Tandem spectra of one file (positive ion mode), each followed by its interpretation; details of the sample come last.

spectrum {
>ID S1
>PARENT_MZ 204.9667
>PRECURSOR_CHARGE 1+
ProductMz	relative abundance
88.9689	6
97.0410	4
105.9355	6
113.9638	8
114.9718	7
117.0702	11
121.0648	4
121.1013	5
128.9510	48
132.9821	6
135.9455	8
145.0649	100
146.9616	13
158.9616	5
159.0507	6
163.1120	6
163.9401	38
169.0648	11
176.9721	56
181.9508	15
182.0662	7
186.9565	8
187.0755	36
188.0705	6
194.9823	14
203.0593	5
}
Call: Reads as iron adduct ion (FeC4H7NO5+). Eluted at 532 s.

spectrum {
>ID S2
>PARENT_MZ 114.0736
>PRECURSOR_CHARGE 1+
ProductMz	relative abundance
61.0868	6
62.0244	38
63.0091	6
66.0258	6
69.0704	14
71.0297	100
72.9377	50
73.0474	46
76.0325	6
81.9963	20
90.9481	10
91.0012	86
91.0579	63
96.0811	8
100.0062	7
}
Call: Formula: undetermined. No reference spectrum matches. Eluted at 531 s.

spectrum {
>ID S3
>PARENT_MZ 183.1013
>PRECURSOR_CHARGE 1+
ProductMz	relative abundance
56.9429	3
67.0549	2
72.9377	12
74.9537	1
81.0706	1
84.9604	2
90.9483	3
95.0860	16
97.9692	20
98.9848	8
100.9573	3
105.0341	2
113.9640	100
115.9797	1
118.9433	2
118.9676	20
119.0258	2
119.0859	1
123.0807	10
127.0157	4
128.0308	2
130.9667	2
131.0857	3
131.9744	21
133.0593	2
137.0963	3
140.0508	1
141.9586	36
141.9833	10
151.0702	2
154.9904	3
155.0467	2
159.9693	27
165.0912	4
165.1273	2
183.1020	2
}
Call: Ion formula probably C10H15O3+. This ion alone may not settle the call. Some main peaks are unassigned, so the spectrum may be mixed. Eluted at 531 s.

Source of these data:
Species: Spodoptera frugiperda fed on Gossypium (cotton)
Mass spectrometer: Q Exactive
Preparation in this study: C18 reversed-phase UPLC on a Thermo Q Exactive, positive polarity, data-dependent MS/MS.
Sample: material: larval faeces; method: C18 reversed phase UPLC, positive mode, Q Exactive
Study: Massive Cotton pos gutcontent faeces
